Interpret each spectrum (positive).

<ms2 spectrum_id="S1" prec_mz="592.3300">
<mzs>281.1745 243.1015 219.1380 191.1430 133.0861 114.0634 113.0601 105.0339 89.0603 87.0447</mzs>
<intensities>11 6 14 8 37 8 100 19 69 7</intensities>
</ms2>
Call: Small ions: 113.0601 C6H9O2+, 89.0603 C4H9O2+, 87.0447 C4H7O2+. Possible markers: 89.0603 (polyethylene glycol unit). Ranked ion formulas (unconfirmed): C32H50NO7S+ (score 0.18, explains 90%); C35H46NO7+ (score 0.13, explains 90%). Eluted at 12.9 min.

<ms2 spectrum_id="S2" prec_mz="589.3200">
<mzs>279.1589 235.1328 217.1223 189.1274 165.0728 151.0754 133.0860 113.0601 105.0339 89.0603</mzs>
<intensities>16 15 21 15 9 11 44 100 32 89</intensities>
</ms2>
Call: Small ions: 89.0603 C4H9O2+. Possible markers: 89.0603 (polyethylene glycol unit). Ranked ion formulas (unconfirmed): C33H49O7S+ (score 0.29, explains 93%); C29H49O12+ (score 0.10, explains 90%). Eluted at 12.9 min.

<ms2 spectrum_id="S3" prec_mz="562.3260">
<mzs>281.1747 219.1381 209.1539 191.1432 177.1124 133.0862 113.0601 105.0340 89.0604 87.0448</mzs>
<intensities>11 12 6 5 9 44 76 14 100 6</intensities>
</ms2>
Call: Small ions: 113.0601 C6H9O2+, 89.0604 C4H9O2+, 87.0448 C4H7O2+. Possible markers: 89.0604 (polyethylene glycol unit). Eluted at 13.0 min.

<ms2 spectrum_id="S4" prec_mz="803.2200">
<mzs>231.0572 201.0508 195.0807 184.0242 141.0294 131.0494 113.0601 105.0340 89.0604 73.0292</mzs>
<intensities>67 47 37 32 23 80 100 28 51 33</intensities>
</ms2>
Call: Small ions: 141.0294 C5H5N2O3+, 113.0601 C6H9O2+, 89.0604 C4H9O2+, 73.0292 C3H5O2+. Possible markers: 89.0604 (polyethylene glycol unit). Eluted at 13.0 min.

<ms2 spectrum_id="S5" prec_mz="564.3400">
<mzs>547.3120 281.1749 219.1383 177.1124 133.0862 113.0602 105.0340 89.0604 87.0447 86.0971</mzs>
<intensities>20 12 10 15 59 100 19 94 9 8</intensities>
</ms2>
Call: Ranked ion formulas (unconfirmed): C27H50NO11+ (score 0.68, explains 90%). Under C27H50NO11+: main product ions: 547.3120 C27H47O11+, 281.1749 C16H25O4+, 219.1383 C14H19O2+, 177.1124 C8H17O4+, 113.0602 C6H9O2+, 105.0340 C7H5O+, 89.0604 C4H9O2+, 87.0447 C4H7O2+. Eluted at 13.1 min.

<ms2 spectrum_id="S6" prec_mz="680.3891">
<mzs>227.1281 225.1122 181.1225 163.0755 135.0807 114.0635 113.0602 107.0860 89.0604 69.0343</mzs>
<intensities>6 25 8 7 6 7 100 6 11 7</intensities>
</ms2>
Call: Small ions: 113.0602 C6H9O2+, 107.0860 C8H11+, 89.0604 C4H9O2+, 69.0343 C4H5O+. Ranked ion formulas (unconfirmed): C32H58NO14+ (score 0.12, explains 92%). Eluted at 13.3 min.

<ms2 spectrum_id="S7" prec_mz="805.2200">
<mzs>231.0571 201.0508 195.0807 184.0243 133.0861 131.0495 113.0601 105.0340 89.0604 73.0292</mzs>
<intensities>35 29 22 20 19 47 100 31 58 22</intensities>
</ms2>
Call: Small ions: 113.0601 C6H9O2+, 89.0604 C4H9O2+, 73.0292 C3H5O2+. Possible markers: 89.0604 (polyethylene glycol unit). Eluted at 13.1 min.

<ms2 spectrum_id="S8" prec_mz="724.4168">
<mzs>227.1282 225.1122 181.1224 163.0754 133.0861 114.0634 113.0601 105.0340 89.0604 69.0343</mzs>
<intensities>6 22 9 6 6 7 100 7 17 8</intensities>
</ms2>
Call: Small ions: 113.0601 C6H9O2+, 89.0604 C4H9O2+, 69.0343 C4H5O+. Possible markers: 89.0604 (polyethylene glycol unit). Eluted at 13.3 min.

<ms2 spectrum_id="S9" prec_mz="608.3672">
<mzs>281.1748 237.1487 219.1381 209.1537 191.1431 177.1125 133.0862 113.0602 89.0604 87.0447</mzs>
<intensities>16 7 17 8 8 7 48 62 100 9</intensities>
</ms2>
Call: Small ions: 113.0602 C6H9O2+, 89.0604 C4H9O2+, 87.0447 C4H7O2+. Possible markers: 89.0604 (polyethylene glycol unit). Eluted at 13.0 min.

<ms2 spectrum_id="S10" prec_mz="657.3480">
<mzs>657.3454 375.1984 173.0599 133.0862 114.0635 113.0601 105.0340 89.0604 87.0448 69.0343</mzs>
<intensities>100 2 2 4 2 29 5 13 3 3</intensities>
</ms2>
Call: Small ions: 113.0601 C6H9O2+, 89.0604 C4H9O2+, 87.0448 C4H7O2+, 69.0343 C4H5O+. Possible markers: 89.0604 (polyethylene glycol unit). Eluted at 12.9 min.

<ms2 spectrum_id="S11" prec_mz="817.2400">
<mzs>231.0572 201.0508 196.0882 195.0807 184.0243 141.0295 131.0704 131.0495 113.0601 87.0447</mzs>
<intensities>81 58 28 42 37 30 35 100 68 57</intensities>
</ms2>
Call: Small ions: 141.0295 C5H5N2O3+, 113.0601 C6H9O2+, 87.0447 C4H7O2+. Eluted at 13.4 min.

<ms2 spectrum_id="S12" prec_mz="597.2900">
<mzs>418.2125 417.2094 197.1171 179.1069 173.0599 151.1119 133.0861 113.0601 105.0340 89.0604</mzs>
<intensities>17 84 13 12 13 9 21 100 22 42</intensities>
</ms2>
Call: Small ions: 113.0601 C6H9O2+, 89.0604 C4H9O2+. Possible markers: 89.0604 (polyethylene glycol unit). Ranked ion formulas (unconfirmed): C28H46NaO12+ (score 0.14, explains 93%). Eluted at 13.3 min.

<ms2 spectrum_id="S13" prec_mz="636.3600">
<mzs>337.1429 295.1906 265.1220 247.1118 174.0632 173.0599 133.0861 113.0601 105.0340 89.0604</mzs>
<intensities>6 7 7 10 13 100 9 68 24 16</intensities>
<annotation>"" "C17H27O4+" "C18H17O2+" "C18H15O+" "" "C11H9O2+" "" "C6H9O2+" "C7H5O+" "C4H9O2+"</annotation>
</ms2>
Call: Tentative composition C30H54NO13+. The call may need more than this one scan. Confidence 0.51. Eluted at 13.2 min.

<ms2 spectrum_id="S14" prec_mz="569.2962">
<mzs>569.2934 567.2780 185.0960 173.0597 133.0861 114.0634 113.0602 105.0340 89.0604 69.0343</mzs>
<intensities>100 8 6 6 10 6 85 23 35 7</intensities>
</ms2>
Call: Small ions: 113.0602 C6H9O2+, 89.0604 C4H9O2+, 69.0343 C4H5O+. Possible markers: 89.0604 (polyethylene glycol unit). Ranked ion formulas (unconfirmed): C27H46NaO11+ (score 0.09, explains 93%). Eluted at 13.1 min.

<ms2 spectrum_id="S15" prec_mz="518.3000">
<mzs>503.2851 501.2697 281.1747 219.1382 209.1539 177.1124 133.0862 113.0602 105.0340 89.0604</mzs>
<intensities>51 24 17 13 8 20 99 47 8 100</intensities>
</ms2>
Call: Small ions: 113.0602 C6H9O2+, 89.0604 C4H9O2+. Possible markers: 89.0604 (polyethylene glycol unit). Eluted at 13.1 min.

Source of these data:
Sample origin: Theonella swinhoei
Instrument: Q Exactive
This injection: strain: yellow chemotype
Project: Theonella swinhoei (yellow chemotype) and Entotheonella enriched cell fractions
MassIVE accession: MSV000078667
